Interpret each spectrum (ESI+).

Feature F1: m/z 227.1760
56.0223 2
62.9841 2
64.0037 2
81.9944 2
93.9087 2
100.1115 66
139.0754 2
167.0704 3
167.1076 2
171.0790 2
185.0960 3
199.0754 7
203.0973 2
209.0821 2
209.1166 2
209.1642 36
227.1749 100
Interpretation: Precursor loses H2O to 209.1642. Small ions: 100.1115 C6H14N+. No formula scored well. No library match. It comes off at 909 s.

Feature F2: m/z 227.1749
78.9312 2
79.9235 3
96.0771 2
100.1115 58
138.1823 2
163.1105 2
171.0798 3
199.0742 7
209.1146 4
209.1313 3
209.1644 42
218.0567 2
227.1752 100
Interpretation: Ion C12H23N2O2+, likely [M+H]+ of C12H22N2O2; structure open. (p = 0.81). It comes off at 911 s.
Peak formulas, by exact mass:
227.1752: C12H23N2O2+ (precursor)
209.1644: C12H21N2O+ (loss of H2O)
163.1105: C11H15O+ (loss of CH8N2O)
100.1115: C6H14N+ (loss of C6H9NO2)
Structure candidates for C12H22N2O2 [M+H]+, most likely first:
1,8-diazacyclotetradecane-2,7-dione, O=C1CCCCC(=O)NCCCCCCN1 (0.42)
something else (0.58)

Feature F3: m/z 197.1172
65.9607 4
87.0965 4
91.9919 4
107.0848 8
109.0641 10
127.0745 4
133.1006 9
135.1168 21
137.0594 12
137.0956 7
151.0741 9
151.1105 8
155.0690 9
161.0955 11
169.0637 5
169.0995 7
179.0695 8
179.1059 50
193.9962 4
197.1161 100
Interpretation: [M+H]+ of C11H16O3; best candidate, uncertain: Loliolide, CC1(C)CC(O)CC2(C)OC(=O)C=C12. Class: Benzofurans. (p = 0.56). It comes off at 914 s.
Peak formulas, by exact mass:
197.1161: C11H17O3+ (precursor)
179.1059: C11H15O2+ (loss of H2O)
161.0955: C11H13O+ (loss of 2 H2O)
155.0690: C8H11O3+ (loss of C3H6)
151.1105: C10H15O+ (loss of CH2O2)
151.0741: C9H11O2+ (loss of C2H6O)
137.0956: C9H13O+ (loss of C2H4O2)
137.0594: C8H9O2+ (loss of C3H8O)
135.1168: C10H15+ (loss of CH2O3)
133.1006: C10H13+ (loss of CH2O2 + H2O)
127.0745: C7H11O2+ (loss of C4H6O)
109.0641: C7H9O+ (loss of C4H8O2)
107.0848: C8H11+ (loss of C3H6O3)
Structure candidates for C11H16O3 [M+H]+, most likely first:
Loliolide, CC1(C)CC(O)CC2(C)OC(=O)C=C12 (0.56)
something else (0.44)

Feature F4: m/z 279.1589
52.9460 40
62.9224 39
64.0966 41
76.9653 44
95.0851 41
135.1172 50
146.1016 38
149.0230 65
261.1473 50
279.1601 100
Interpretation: Composition C16H23O4+; not identified further. A better scan would help confirm this. (p = 0.95). It comes off at 920 s.
Peak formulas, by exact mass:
279.1601: C16H23O4+ (precursor)
261.1473: C16H21O3+ (loss of H2O)
149.0230: C8H5O3+ (loss of C8H18O)
135.1172: C10H15+ (loss of C6H8O4)
95.0851: C7H11+ (loss of C9H12O4)

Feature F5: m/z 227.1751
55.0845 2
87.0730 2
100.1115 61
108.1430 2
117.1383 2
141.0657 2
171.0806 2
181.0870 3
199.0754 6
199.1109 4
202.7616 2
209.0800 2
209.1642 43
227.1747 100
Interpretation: Ion C12H23N2O2+, likely [M+H]+ of C12H22N2O2; structure open. (p = 0.81). It comes off at 927 s.
Peak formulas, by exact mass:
227.1747: C12H23N2O2+ (precursor)
209.1642: C12H21N2O+ (loss of H2O)
100.1115: C6H14N+ (loss of C6H9NO2)
Structure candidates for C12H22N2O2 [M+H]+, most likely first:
1,8-diazacyclotetradecane-2,7-dione, O=C1CCCCC(=O)NCCCCCCN1 (0.42)
something else (0.58)

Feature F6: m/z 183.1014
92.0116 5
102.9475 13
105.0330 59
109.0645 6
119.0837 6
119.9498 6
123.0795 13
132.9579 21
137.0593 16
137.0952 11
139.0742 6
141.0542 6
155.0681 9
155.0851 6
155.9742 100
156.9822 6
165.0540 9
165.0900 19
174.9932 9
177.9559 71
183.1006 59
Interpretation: Composition C10H15O3+; not identified further. A better scan would help confirm this. It comes off at 928 s.

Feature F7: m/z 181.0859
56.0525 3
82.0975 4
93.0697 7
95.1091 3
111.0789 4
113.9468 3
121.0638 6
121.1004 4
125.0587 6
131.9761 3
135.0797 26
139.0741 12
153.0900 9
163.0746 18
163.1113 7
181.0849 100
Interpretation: Ion C10H13O3+, likely [M+H]+ of C10H12O3; structure open. (p = 0.82). It comes off at 930 s.
Peak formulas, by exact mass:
181.0849: C10H13O3+ (precursor)
163.0746: C10H11O2+ (loss of H2O)
153.0900: C9H13O2+ (loss of CO)
139.0741: C8H11O2+ (loss of C2H2O)
135.0797: C9H11O+ (loss of CH2O2)
125.0587: C7H9O2+ (loss of C3H4O)
121.0638: C8H9O+ (loss of C2H4O2)
93.0697: C7H9+ (loss of C3H4O3)

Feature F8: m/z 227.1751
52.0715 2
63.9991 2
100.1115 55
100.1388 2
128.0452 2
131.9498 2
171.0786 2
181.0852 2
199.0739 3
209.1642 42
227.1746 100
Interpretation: Ion C12H23N2O2+, likely [M+H]+ of C12H22N2O2; structure open. (p = 0.82). It comes off at 931 s.
Peak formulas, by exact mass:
227.1746: C12H23N2O2+ (precursor)
209.1642: C12H21N2O+ (loss of H2O)
100.1115: C6H14N+ (loss of C6H9NO2)
Structure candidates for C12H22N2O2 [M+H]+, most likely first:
1,8-diazacyclotetradecane-2,7-dione, O=C1CCCCC(=O)NCCCCCCN1 (0.42)
something else (0.58)

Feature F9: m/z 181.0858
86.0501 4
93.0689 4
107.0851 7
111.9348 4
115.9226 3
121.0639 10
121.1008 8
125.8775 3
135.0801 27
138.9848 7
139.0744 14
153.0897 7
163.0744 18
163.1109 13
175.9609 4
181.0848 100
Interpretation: Ion C10H13O3+, likely [M+H]+ of C10H12O3; structure open. (p = 0.82). It comes off at 931 s.
Peak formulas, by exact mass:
181.0848: C10H13O3+ (precursor)
163.0744: C10H11O2+ (loss of H2O)
153.0897: C9H13O2+ (loss of CO)
139.0744: C8H11O2+ (loss of C2H2O)
135.0801: C9H11O+ (loss of CH2O2)
121.0639: C8H9O+ (loss of C2H4O2)
107.0851: C8H11+ (loss of C2H2O3)
93.0689: C7H9+ (loss of C3H4O3)

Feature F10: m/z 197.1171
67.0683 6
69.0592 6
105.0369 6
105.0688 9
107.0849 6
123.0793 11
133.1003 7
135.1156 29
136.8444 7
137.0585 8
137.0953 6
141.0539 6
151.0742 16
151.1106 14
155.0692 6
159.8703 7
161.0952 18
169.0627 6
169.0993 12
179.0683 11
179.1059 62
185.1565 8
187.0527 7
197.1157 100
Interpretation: Likely Loliolide, CC1(C)CC(O)CC2(C)OC(=O)C=C12 or a close isomer (C11H16O3, [M+H]+). (p = 0.79). It comes off at 932 s.
Peak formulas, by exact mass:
197.1157: C11H17O3+ (precursor)
179.1059: C11H15O2+ (loss of H2O)
161.0952: C11H13O+ (loss of 2 H2O)
155.0692: C8H11O3+ (loss of C3H6)
151.1106: C10H15O+ (loss of CH2O2)
151.0742: C9H11O2+ (loss of C2H6O)
141.0539: C7H9O3+ (loss of C4H8)
137.0953: C9H13O+ (loss of C2H4O2)
137.0585: C8H9O2+ (loss of C3H8O)
135.1156: C10H15+ (loss of CH2O3)
133.1003: C10H13+ (loss of CH2O2 + H2O)
123.0793: C8H11O+ (loss of C3H6O2)
107.0849: C8H11+ (loss of C3H6O3)
105.0688: C8H9+ (loss of C3H8O3)
Structure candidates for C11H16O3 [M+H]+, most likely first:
Loliolide, CC1(C)CC(O)CC2(C)OC(=O)C=C12 (0.42)
something else (0.58)

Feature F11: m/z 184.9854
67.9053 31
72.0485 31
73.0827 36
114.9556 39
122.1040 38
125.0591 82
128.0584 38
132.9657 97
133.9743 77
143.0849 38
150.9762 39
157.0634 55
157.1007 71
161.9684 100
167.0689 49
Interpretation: Likely inorganic or metal-containing ion. A better scan would help confirm this. (p = 0.78). It comes off at 933 s.

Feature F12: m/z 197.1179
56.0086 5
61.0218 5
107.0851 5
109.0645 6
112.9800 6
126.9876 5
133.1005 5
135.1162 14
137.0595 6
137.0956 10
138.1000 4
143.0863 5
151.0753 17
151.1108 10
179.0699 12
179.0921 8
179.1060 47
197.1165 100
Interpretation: Precursor loses C2H6O to 151.0753, 3 H2O to 143.0863. Small ions: 151.1108 C10H15O+, 137.0956 C9H13O+, 137.0595 C8H9O2+, 135.1162 C10H15+, 133.1005 C10H13+, 109.0645 C7H9O+, 107.0851 C8H11+. No formula scored well. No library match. It comes off at 938 s.

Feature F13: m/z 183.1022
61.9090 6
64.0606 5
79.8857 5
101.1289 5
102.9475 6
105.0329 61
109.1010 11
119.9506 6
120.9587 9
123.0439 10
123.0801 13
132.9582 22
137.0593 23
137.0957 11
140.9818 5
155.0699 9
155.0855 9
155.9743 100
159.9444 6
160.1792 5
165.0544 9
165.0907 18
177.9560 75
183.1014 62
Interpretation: Precursor loses H2O to 165.0907, C2H6O to 137.0593, C2H4O2 to 123.0801, C2H2O3 to 109.1010. Small ions: 165.0907 C10H13O2+, 155.0699 C8H11O3+, 137.0957 C9H13O+, 137.0593 C8H9O2+, 123.0801 C8H11O+, 123.0439 C7H7O2+, 109.1010 C8H13+. No formula scored well. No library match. It comes off at 944 s.

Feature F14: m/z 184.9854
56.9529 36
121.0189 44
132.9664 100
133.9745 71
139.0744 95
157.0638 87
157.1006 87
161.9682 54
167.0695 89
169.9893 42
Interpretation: Likely inorganic or metal-containing ion. A better scan would help confirm this. (p = 0.78). It comes off at 945 s.

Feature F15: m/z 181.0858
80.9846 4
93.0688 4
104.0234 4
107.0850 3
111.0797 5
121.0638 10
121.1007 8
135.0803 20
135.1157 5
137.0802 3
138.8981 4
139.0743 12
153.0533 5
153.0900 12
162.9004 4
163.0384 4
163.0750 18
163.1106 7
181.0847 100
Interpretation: Ion C10H13O3+, likely [M+H]+ of C10H12O3; structure open. (p = 0.84). It comes off at 946 s.
Peak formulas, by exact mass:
181.0847: C10H13O3+ (precursor)
163.0750: C10H11O2+ (loss of H2O)
153.0900: C9H13O2+ (loss of CO)
153.0533: C8H9O3+ (loss of C2H4)
139.0743: C8H11O2+ (loss of C2H2O)
135.0803: C9H11O+ (loss of CH2O2)
121.0638: C8H9O+ (loss of C2H4O2)
111.0797: C7H11O+ (loss of C3H2O2)
107.0850: C8H11+ (loss of C2H2O3)
93.0688: C7H9+ (loss of C3H4O3)

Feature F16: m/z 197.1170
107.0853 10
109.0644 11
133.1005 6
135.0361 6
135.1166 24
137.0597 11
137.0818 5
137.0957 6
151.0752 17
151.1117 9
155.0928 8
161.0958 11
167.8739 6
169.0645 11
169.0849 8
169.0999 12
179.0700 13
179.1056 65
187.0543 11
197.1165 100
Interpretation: Likely Loliolide, CC1(C)CC(O)CC2(C)OC(=O)C=C12 or a close isomer (C11H16O3, [M+H]+). (p = 0.79). It comes off at 947 s.
Peak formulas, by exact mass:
197.1165: C11H17O3+ (precursor)
179.1056: C11H15O2+ (loss of H2O)
169.0849: C9H13O3+ (loss of C2H4)
161.0958: C11H13O+ (loss of 2 H2O)
151.1117: C10H15O+ (loss of CH2O2)
151.0752: C9H11O2+ (loss of C2H6O)
137.0957: C9H13O+ (loss of C2H4O2)
137.0597: C8H9O2+ (loss of C3H8O)
135.1166: C10H15+ (loss of CH2O3)
133.1005: C10H13+ (loss of CH2O2 + H2O)
109.0644: C7H9O+ (loss of C4H8O2)
107.0853: C8H11+ (loss of C3H6O3)
Structure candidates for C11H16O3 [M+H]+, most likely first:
Loliolide, CC1(C)CC(O)CC2(C)OC(=O)C=C12 (0.43)
something else (0.57)

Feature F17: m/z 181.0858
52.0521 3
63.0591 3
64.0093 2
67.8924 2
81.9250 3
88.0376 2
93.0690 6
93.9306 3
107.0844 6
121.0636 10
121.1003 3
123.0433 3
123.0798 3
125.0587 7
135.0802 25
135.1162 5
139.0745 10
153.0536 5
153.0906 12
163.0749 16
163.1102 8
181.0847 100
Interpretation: Ion C10H13O3+, likely [M+H]+ of C10H12O3; structure open. (p = 0.83). It comes off at 947 s.
Peak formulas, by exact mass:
181.0847: C10H13O3+ (precursor)
163.0749: C10H11O2+ (loss of H2O)
153.0906: C9H13O2+ (loss of CO)
153.0536: C8H9O3+ (loss of C2H4)
139.0745: C8H11O2+ (loss of C2H2O)
135.0802: C9H11O+ (loss of CH2O2)
125.0587: C7H9O2+ (loss of C3H4O)
123.0798: C8H11O+ (loss of C2H2O2)
123.0433: C7H7O2+ (loss of C3H6O)
121.0636: C8H9O+ (loss of C2H4O2)
107.0844: C8H11+ (loss of C2H2O3)
93.0690: C7H9+ (loss of C3H4O3)

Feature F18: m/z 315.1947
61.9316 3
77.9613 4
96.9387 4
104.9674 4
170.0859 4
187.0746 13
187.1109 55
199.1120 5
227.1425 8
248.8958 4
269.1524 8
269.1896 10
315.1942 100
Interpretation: [M+H]+ of C20H26O3; best candidate, uncertain: CC(C)c1ccc2c(c1)C(=O)CC1C(C)(C(=O)O)CCCC21C. Class: Prenol lipids. (p = 0.57). It comes off at 952 s.
Peak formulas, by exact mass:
315.1942: C20H27O3+ (precursor)
269.1896: C19H25O+ (loss of CH2O2)
269.1524: C18H21O2+ (loss of C2H6O)
227.1425: C16H19O+ (loss of C4H8O2)
187.1109: C13H15O+ (loss of C7H12O2)
187.0746: C12H11O2+ (loss of C8H16O)
Structure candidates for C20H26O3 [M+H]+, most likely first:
CC(C)c1ccc2c(c1)C(=O)CC1C(C)(C(=O)O)CCCC21C (0.57)
CC(C)c1ccc2c(c1)C(=O)CC1C(C)(OC=O)CCCC21C (0.09)
CC(C)c1cc2c(cc1O)C1(C)CCCC3(C)C(=O)OC(C2)C31 (0.05)
CC(C)c1ccc2c(c1)C(=O)CC1(C)C(C(=O)O)CCCC21C (0.04)
something else (0.25)

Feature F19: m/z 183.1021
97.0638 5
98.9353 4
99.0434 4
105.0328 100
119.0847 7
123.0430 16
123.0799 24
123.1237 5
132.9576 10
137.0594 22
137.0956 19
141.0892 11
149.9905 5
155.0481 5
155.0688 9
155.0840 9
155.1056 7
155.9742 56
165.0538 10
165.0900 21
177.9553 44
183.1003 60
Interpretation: Precursor loses CH2O2 to 137.0956, C2H6O to 137.0594. Small ions: 155.1056 C9H15O2+, 137.0956 C9H13O+, 137.0594 C8H9O2+, 123.0799 C8H11O+, 119.0847 C9H11+. No formula scored well. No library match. It comes off at 953 s.

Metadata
Source given for the study: environmental samples
MS platform: LTQ Orbitrap Elite
Preparation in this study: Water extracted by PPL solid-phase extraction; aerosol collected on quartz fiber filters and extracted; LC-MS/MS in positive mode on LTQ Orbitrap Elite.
Run details: latitude and longitude as deposited: 32.58 N, 117.13 W; method: LC-MS/MS positive mode, LTQ Orbitrap Elite; material: aerosol; setting: coastal air; site: Imperial Beach
Study: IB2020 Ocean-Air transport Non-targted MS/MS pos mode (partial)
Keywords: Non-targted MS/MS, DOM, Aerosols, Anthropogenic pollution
